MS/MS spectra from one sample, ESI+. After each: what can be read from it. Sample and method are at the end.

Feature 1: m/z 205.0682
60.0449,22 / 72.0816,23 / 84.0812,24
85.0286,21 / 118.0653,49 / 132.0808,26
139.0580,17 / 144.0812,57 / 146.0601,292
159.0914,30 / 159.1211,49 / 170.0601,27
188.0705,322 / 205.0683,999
Ion formula C6H14NaO6+; adduct and structure open. Another ion of the same compound would help confirm this. Elutes at 21 s.

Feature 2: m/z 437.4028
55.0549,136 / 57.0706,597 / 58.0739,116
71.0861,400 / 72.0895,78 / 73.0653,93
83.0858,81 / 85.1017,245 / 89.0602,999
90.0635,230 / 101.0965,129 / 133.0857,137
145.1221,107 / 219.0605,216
Tentatively 1-[2-[2-[2-(2-butoxyethoxy)ethoxy]ethoxy]ethoxy]dodecane, CCCCCCCCCCCCOCCOCCOCCOCCOCCCC or a related isomer (C24H50O5, [M+NH4]+). Class: Organooxygen compounds. What was isolated is the M+1 isotope of that ion. Elutes at 385 s.

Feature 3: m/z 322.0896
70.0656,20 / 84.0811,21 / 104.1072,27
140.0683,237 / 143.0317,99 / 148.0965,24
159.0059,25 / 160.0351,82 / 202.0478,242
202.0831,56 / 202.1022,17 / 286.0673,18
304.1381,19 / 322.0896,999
Ion formula C10H21KNO8+; adduct and structure open. Another ion of the same compound would help confirm this. Elutes at 16 s.

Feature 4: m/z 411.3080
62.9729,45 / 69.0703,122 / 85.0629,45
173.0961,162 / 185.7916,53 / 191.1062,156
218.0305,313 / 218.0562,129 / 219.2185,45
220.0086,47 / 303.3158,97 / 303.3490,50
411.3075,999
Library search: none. No confident formula. Fragments with one fitting formula: 173.0961 C12H13O+, 69.0703 C5H9+. Elutes at 380 s.

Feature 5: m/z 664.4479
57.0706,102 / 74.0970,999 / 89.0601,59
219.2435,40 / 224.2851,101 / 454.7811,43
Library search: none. No confident formula. Fragments with one fitting formula: 89.0601 C4H9O2+, 74.0970 C4H12N+. Elutes at 146 s.

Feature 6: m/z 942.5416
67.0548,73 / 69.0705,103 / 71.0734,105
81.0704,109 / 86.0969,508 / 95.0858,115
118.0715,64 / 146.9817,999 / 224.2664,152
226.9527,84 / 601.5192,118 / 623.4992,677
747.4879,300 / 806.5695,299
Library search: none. No confident formula. Fragments with one fitting formula: 95.0858 C7H11+, 86.0969 C5H12N+, 81.0704 C6H9+, 69.0705 C5H9+, 67.0548 C5H7+. Elutes at 489 s.

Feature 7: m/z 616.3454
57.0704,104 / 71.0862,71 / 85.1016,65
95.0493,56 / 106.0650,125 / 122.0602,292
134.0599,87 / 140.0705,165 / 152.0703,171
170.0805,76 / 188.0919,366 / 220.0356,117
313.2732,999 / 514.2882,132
Likely formula C27H54NO12P ([M+H]+, ion C27H55NO12P+). Class: Glycerophospholipids. Elutes at 324 s.
Assigned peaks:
- 57.0704 = C4H9+
- 71.0862 = C5H11+
- 85.1016 = C6H13+
- 95.0493 = C6H7O+
- 106.0650 = C7H8N+
- 122.0602 = C7H8NO+
- 134.0599 = C8H8NO+
- 140.0705 = C7H10NO2+
- 152.0703 = C8H10NO2+
- 188.0919 = C8H14NO4+
Possible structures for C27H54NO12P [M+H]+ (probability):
- CCCCCCCCCCCCCCCC(=O)OCC(O)COP(=O)(O)OCCNCC1(O)OCC(O)C(O)C1O 24%
- CCCCCCCCCCCCCCCC(=O)OC(CO)COP(=O)(O)OCCNCC1(O)OCC(O)C(O)C1O 9%
- not listed 67%

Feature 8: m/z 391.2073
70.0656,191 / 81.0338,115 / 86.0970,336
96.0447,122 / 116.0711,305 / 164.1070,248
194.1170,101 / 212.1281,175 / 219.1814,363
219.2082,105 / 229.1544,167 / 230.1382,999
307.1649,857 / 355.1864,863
Likely formula C17H30N2O8 ([M+H]+, ion C17H31N2O8+). Class: Carboxylic acids and derivatives. Elutes at 26 s.
Assigned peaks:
- 70.0656 = C4H8N+
- 81.0338 = C5H5O+
- 86.0970 = C5H12N+
- 96.0447 = C5H6NO+
- 116.0711 = C5H10NO2+
- 164.1070 = C10H14NO+
- 194.1170 = C11H16NO2+
- 212.1281 = C11H18NO3+
- 229.1544 = C11H21N2O3+
- 307.1649 = C16H23N2O4+
- 355.1864 = C17H27N2O6+
Possible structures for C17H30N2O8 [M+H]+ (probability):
- CC(C)CC(NCC(=O)C(O)C(O)C(O)CO)C(=O)N1CCCC1C(=O)O (in silico) 15%
- not listed 85%

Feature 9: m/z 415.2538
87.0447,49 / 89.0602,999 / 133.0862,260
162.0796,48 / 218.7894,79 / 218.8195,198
Likely Nonaethylene glycol, OCCOCCOCCOCCOCCOCCOCCOCCOCCO (C18H38O10, [M+H]+). Class: Organooxygen compounds. Elutes at 113 s.
Assigned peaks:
- 87.0447 = C4H7O2+
- 89.0602 = C4H9O2+
- 133.0862 = C6H13O3+
Possible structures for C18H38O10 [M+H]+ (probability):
- Nonaethylene glycol, OCCOCCOCCOCCOCCOCCOCCOCCOCCO 88%
- not listed 12%

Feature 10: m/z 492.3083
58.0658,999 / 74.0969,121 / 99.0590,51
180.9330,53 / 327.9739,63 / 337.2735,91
Likely formula C24H46NO7P ([M+H]+, ion C24H47NO7P+). Class: Glycerophospholipids. This scan alone may not settle the call. Elutes at 326 s.
Assigned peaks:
- 58.0658 = C3H8N+
- 74.0969 = C4H12N+
- 337.2735 = C21H37O3+
Possible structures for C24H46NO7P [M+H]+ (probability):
- CCCCCC=CCC=CCCCCCCCC(=O)OCC(O)COP(=O)(O)OCCNC (in silico) 14%
- CCCCCC=CCC=CCCCCCCCC(=O)OC(CO)COP(=O)(O)OCCNC (in silico) 5%
- not listed 81%

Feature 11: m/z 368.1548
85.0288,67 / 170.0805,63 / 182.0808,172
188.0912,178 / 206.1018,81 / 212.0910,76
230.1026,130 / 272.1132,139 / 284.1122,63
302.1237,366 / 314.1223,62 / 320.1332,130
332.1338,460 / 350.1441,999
Ion formula C14H26NO10+; adduct and structure open. Class: Organooxygen compounds. Elutes at 21 s.
Assigned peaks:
- 85.0288 = C4H5O2+
- 182.0808 = C9H12NO3+
- 188.0912 = C8H14NO4+
- 206.1018 = C8H16NO5+
- 230.1026 = C10H16NO5+
- 272.1132 = C12H18NO6+
- 302.1237 = C13H20NO7+
- 332.1338 = C14H22NO8+

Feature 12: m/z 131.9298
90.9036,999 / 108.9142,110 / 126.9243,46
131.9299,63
Reads as inorganic or metal-containing ion. Elutes at 499 s.

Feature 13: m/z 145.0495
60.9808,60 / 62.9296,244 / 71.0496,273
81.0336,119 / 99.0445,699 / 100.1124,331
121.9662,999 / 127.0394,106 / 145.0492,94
Ion formula C6H9O4+; adduct and structure open. May be an in-source fragment. Much of the strong signal is not assigned to this ion. Elutes at 303 s.

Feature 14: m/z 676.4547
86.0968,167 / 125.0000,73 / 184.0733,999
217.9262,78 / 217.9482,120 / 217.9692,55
Ion formula probably C35H67NO9P+. Elutes at 343 s.
Assigned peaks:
- 86.0968 = C5H12N+
- 125.0000 = C2H6O4P+
- 184.0733 = C5H15NO4P+
- 217.9692 = C2H5NO9P+

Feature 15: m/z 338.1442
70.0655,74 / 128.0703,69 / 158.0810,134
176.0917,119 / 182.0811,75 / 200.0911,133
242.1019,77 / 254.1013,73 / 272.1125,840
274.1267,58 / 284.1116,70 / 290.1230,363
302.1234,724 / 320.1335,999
Ion formula C13H24NO9+; adduct and structure open. Elutes at 22 s.
Assigned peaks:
- 70.0655 = C4H8N+
- 128.0703 = C6H10NO2+
- 158.0810 = C7H12NO3+
- 176.0917 = C7H14NO4+
- 182.0811 = C9H12NO3+
- 242.1019 = C11H16NO5+
- 272.1125 = C12H18NO6+
- 302.1234 = C13H20NO7+

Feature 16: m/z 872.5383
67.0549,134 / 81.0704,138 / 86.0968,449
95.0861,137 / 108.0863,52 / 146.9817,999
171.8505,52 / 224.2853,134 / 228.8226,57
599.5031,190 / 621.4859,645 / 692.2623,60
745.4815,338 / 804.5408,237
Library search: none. No confident formula. Fragments with one fitting formula: 95.0861 C7H11+, 86.0968 C5H12N+, 81.0704 C6H9+. Elutes at 424 s.

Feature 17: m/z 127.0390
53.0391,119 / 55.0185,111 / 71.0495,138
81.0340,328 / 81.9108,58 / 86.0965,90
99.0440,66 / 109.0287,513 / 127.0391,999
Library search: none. No confident formula. Precursor loses H2O to 109.0287, CO to 99.0440, CH2O2 to 81.0340, C2H2O3 to 53.0391. Fragments with one fitting formula: 109.0287 C6H5O2+, 99.0440 C5H7O2+, 81.0340 C5H5O+, 71.0495 C4H7O+, 55.0185 C3H3O+, 53.0391 C4H5+. Elutes at 321 s.

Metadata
Organisms in the study include: Botrytis cinerea, Bacillus subtilis
Acquired on: Q Exactive HF
Method: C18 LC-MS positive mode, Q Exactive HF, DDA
Project: Botrytis-Bacillus - Interaction
Accession: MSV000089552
